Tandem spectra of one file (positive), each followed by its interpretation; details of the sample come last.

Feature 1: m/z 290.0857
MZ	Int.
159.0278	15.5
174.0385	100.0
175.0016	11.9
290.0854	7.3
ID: Tentatively 2'-Deoxyguanosine, N=c1nc(O)c2ncn(C3CC(O)C(CO)O3)c2[nH]1 or a related isomer (C10H13N5O4, [M+Na]+). tR 0.5 min.
Assigned peaks: 290.0854 precursor; 174.0385 C5H5N5NaO+; 159.0278 C5H4N4NaO+
Structure candidates for C10H13N5O4 [M+Na]+, most likely first: 2'-Deoxyguanosine, N=c1nc(O)c2ncn(C3CC(O)C(CO)O3)c2[nH]1, p=0.39; Nc1nc(=O)c2ncn(C3OC(CO)CC3O)c2[nH]1, p=0.05; Nn1cnc2c(ncn2C2CC(O)C(CO)O2)c1=O, p=0.05; not listed, p=0.51

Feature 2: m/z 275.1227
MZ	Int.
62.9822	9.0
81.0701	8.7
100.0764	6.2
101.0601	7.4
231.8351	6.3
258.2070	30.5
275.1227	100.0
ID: Fragments with one fitting formula: 101.0601 C5H9O2+, 81.0701 C6H9+. tR 2.7 min.

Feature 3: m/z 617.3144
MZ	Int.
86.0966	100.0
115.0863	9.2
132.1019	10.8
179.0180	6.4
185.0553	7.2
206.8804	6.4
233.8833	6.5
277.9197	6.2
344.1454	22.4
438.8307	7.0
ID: Fragments with one fitting formula: 132.1019 C6H14NO2+, 115.0863 C5H11N2O+, 86.0966 C5H12N+. Often a marker: 86.0966 (leucine or isoleucine immonium); isomers are possible. tR 2.9 min.

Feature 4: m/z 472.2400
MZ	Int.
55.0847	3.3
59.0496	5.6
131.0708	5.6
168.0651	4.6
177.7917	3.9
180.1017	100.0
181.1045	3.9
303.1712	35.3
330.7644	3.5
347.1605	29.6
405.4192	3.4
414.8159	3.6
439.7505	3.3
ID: Fragments with one fitting formula: 59.0496 C3H7O+. tR 3.8 min.

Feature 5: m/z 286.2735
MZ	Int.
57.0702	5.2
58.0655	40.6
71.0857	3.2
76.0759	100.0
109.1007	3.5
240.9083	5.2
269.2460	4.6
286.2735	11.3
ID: Tentatively N-(2-hydroxypropyl)tetradecanamide, CCCCCCCCCCCCCC(=O)NCC(C)O or a related isomer (C17H35NO2, [M+H]+). Likely class: Fatty Acyls. tR 6.7 min.
Assigned peaks: 286.2735 precursor; 76.0759 C3H10NO+; 58.0655 C3H8N+; 57.0702 C4H9+
Structure candidates for C17H35NO2 [M+H]+, most likely first: N-(2-hydroxypropyl)tetradecanamide, CCCCCCCCCCCCCC(=O)NCC(C)O, p=0.58; not listed, p=0.42

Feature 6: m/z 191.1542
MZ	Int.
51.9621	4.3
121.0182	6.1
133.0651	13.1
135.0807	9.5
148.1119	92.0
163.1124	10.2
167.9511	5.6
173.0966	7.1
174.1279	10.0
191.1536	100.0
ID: C12H19N2+; most likely C12H18N2 as [M+H]+. No structure assigned. This scan alone may not settle the call. tR 7.6 min.
Assigned peaks: 191.1536 precursor; 174.1279 C12H16N+ loss of NH3; 148.1119 C10H14N+ loss of C2H5N

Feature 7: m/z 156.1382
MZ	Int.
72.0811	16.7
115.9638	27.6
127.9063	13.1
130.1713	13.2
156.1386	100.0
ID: C9H18NO+; most likely C9H17NO as [M+H]+. No structure assigned. tR 10.7 min.

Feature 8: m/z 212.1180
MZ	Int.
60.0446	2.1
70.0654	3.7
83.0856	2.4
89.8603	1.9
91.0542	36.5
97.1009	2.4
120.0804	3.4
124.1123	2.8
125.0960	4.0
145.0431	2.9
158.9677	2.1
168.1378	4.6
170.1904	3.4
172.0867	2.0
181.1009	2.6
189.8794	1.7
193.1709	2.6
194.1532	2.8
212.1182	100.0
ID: Tentative formulas, best first: C13H14N3+, score 0.81. If right, neutral C13H13N3, [M+H]+. Assuming C13H14N3+: peaks explained: 172.0867 C10H10N3+, 120.0804 C8H10N+, 91.0542 C7H7+, 70.0654 C4H8N+. tR 11.8 min.

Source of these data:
Organism or sample type: Rattus norvegicus
MS platform: Q Exactive
Preparation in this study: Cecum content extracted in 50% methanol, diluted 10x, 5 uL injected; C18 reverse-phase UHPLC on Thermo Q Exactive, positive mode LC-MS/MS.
Extract: 50% MeOH
Material: cecum
Setting: site NY
Method: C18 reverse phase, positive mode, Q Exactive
Study: CMI - SEED - Cecum Metabolomics
Accession: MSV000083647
